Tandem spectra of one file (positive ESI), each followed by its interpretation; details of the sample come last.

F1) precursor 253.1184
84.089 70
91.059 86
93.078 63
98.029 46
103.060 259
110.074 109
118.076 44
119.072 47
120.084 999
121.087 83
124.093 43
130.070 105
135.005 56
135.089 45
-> Tentative composition C12H17N2O4+. This scan alone may not settle the call. Much of the strong signal is not assigned to this ion. RT 1.6 min.

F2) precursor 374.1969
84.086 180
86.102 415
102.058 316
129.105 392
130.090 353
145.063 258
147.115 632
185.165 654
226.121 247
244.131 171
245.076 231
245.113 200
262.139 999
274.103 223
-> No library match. Formula: undetermined. RT 1.7 min.

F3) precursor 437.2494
110.076 269
120.079 83
131.086 80 C10H11+
132.082 142 C9H10N+
136.081 102
156.079 999
157.082 169
157.133 162
166.067 137
175.123 87 C11H15N2+
207.119 119
211.140 79 C6H19N4O4+
235.120 502 C11H15N4O2+
253.129 296 C11H17N4O3+
-> Tentative composition C20H33N6O5+. RT 1.8 min.

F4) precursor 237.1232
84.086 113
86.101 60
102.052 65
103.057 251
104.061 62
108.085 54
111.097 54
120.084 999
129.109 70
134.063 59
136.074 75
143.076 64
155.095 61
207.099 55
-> The ion is C12H17N2O3+. This scan alone may not settle the call. Much of the strong signal is not assigned to this ion. RT 1.9 min.

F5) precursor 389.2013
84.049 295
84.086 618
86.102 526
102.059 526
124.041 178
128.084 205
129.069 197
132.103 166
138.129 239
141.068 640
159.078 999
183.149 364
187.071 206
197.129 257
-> Tentative composition C16H29N4O7+. RT 2.0 min.

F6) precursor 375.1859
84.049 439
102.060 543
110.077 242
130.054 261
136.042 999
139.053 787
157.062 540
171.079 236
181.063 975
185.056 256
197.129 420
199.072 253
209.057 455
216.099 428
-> Tentative composition C15H27N4O7+. RT 2.0 min.

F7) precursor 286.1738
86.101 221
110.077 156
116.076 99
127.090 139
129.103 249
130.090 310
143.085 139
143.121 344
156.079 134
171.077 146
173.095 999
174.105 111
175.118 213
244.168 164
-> Tentative composition C13H24N3O4+. This scan alone may not settle the call. RT 2.1 min.

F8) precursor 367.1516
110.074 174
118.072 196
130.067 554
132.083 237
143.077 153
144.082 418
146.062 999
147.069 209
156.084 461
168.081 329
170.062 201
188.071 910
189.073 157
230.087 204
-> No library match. Formula: undetermined. By mass alone: 144.082 C10H10N+. RT 2.1 min.

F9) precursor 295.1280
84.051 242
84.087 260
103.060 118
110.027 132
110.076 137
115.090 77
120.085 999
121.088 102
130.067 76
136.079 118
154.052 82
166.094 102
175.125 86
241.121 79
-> The ion is C14H19N2O5+. This scan alone may not settle the call. Much of the strong signal is not assigned to this ion. RT 2.3 min.

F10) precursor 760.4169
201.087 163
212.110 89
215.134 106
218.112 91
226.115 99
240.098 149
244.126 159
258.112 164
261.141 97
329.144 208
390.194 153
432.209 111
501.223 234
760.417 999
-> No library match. Formula: undetermined. RT 2.3 min.

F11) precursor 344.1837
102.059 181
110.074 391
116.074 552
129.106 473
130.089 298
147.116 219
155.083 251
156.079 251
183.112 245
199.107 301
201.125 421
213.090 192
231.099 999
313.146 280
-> Tentative composition C20H26NO4+. Much of the strong signal is not assigned to this ion. RT 2.3 min.

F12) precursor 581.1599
132.102 68 C6H14NO2+
136.065 999
137.064 100
152.058 618
156.076 97
161.060 88
175.122 119
188.074 108
211.141 82
216.088 400
217.084 157
258.117 71
332.075 154
372.184 75
-> Tentatively Nc1nc2c(ncn2C2CC(O)C(COP(=O)(O)OCC3OC(n4cnc5c(N)ncnc54)CC3O)O2)c(=O)[nH]1 or a related isomer (C20H25N10O9P, [M+H]+). Likely class: Purine nucleotides. RT 2.4 min.
Structure candidates for C20H25N10O9P [M+H]+, most likely first: Nc1nc2c(ncn2C2CC(O)C(COP(=O)(O)OC3CC(n4cnc5c(N)ncnc54)OC3CO)O2)c(=O)[nH]1 (0.23) | Nc1nc2c(ncn2C2CC(OP(=O)(O)OCC3OC(n4cnc5c(N)ncnc54)CC3O)C(CO)O2)c(=O)[nH]1 (0.13) | Nc1nc2c(ncn2C2CC(O)C(COP(=O)(O)OCC3OC(n4cnc5c(N)ncnc54)CC3O)O2)c(=O)[nH]1 (0.05) | Nc1nc2c(ncn2C2OC(CO)CC2OP(=O)(O)OCC2OC(n3cnc4c(N)ncnc43)CC2O)c(=O)[nH]1 (0.04) | Nc1nc2c(ncn2C2OC(COP(=O)(O)OC3CC(n4cnc5c(N)ncnc54)OC3CO)CC2O)c(=O)[nH]1 (0.04) | something else (0.51)

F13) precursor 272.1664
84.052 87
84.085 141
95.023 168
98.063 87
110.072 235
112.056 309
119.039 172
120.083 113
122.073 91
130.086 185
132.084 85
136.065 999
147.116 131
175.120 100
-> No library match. Formula: undetermined. RT 2.4 min.

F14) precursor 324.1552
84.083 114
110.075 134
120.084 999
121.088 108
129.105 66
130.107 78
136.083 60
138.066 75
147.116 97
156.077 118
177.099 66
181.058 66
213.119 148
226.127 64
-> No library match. Formula: undetermined. By mass alone: 156.077 C6H10N3O2+, 138.066 C6H8N3O+. RT 2.4 min.

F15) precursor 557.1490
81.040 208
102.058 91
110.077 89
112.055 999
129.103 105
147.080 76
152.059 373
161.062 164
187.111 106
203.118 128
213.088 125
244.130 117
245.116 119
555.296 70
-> Tentative composition C19H26N8O10P+. Much of the strong signal is not assigned to this ion. RT 2.4 min.

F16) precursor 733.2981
112.054 187
230.078 861
231.083 203
245.071 165 C16H9N2O+
246.144 220
259.090 395
359.120 647
372.173 168
374.122 191
488.162 999
489.174 252
601.245 314
730.364 166
733.301 343 C28H45N8O15+ precursor
-> Tentative composition C28H45N8O15+. RT 2.4 min.

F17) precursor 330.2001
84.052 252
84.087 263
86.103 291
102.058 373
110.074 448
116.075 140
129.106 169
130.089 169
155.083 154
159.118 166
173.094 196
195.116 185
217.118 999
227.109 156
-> Tentative composition C15H28N3O5+. This scan alone may not settle the call. RT 2.4 min.

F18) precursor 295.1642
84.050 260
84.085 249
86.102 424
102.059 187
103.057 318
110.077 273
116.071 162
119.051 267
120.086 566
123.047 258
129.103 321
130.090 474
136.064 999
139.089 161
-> Tentative composition C15H23N2O4+. Much of the strong signal is not assigned to this ion. RT 2.5 min.

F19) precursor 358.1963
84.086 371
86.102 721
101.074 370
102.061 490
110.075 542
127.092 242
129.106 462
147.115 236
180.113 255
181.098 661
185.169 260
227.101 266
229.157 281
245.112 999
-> Tentative composition C16H28N3O6+. This scan alone may not settle the call. Much of the strong signal is not assigned to this ion. RT 2.5 min.

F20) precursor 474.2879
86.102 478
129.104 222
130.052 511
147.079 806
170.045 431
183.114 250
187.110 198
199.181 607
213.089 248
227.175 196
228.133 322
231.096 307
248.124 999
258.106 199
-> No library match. Formula: undetermined. By mass alone: 129.104 C6H13N2O+. RT 2.5 min.

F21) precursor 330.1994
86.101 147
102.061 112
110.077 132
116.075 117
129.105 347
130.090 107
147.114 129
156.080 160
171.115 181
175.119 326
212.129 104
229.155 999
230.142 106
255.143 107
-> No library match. Formula: undetermined. RT 2.6 min.

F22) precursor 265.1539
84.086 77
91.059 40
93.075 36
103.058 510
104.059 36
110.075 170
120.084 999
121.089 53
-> The ion is C14H21N2O3+. This scan alone may not settle the call. Much of the strong signal is not assigned to this ion. RT 2.7 min.

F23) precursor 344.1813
84.087 145
86.103 241
110.075 233
129.104 326
130.088 116
156.079 123
185.093 999 C8H13N2O3+
199.183 167
201.124 196 C9H17N2O3+
213.088 417 C9H13N2O4+
229.154 411 C11H21N2O3+
247.112 193
267.133 155
344.179 137 C15H26N3O6+ precursor
-> Tentative composition C15H26N3O6+. RT 2.7 min.
Structure candidates for C15H25N3O6 [M+H]+, most likely first: Asp-Pro-Ile, CCC(C)C(NC(=O)C1CCCN1C(=O)C(N)CC(=O)O)C(=O)O (0.10) | COC(=O)C(NC(=O)C1CCCN1C(=O)C(N)CC(=O)O)C(C)C (in silico) (0.06) | Pro-Asp-Ile, CCC(C)C(NC(=O)C(CC(=O)O)NC(=O)C1CCCN1)C(=O)O (0.05) | something else (0.79)

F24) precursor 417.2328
86.103 648
102.058 311
110.077 437
116.076 476
120.081 331 C8H10N+
129.103 588 C6H13N2O+
143.119 762
147.116 338 C11H15+
173.130 999
183.112 302 C9H15N2O2+
187.108 519 C8H15N2O3+
200.140 308 C9H18N3O2+
201.123 418 C9H17N2O3+
229.156 663 C11H21N2O3+
-> Tentative composition C18H33N4O7+. RT 2.7 min.

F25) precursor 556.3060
86.100 155
110.076 150
115.091 165
143.083 178
183.150 154 C10H19N2O+
185.129 217 C9H17N2O2+
187.110 999 C11H13N3+•
195.078 151
212.102 200
227.103 147
228.133 383 C8H16N6O2+•
244.129 151 C10H18N3O4+
256.165 230
284.122 184 C7H18N5O7+
-> Ion C24H42N7O8+, likely [M+H]+ of C24H41N7O8; structure open. This scan alone may not settle the call. RT 2.8 min.
Structure candidates for C24H41N7O8 [M+H]+, most likely first: CCC(C)C(NC(=O)C(N)CC(N)=O)C(=O)NC(C(=O)N1CCCC1C(=O)NC(CC(N)=O)C(=O)O)C(C)C (in silico) (0.09) | CC(C)CC(NC(=O)C(N)CC(N)=O)C(=O)NC(C(=O)N1CCCC1C(=O)NC(CC(N)=O)C(=O)O)C(C)C (in silico) (0.03) | CC(NC(=O)CN)C(=O)NC(C(=O)NC(C(=O)N1CCCC1C(=O)NC(CC(N)=O)C(=O)O)C(C)C)C(C)C (0.03) | something else (0.85)

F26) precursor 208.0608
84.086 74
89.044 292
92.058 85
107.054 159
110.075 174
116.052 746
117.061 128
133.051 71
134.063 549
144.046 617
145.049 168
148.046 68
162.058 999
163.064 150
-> Tentative composition C10H10NO4+. Another ion of the same compound would help confirm this. Much of the strong signal is not assigned to this ion. RT 2.8 min.

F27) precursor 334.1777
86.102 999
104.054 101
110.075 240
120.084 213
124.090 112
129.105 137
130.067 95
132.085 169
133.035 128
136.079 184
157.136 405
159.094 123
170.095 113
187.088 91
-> Tentative composition C14H28N3O4S+. This scan alone may not settle the call. Much of the strong signal is not assigned to this ion. RT 2.9 min.

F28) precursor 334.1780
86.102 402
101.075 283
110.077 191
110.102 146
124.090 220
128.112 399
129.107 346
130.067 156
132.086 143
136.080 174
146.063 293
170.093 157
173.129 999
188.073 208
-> Tentative composition C14H28N3O4S+. This scan alone may not settle the call. RT 2.9 min.

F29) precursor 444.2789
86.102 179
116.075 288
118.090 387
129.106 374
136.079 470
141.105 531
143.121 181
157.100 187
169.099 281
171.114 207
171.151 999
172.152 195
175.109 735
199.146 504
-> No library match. Formula: undetermined. RT 2.9 min.

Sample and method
Organism or sample type: Mus musculus
Acquired on: maXis 4G
Material: jejunum
Treatment: glycocholic acid gavage
Extract: methanol-water (7:3)
Dataset: Bile acids gavage experiment
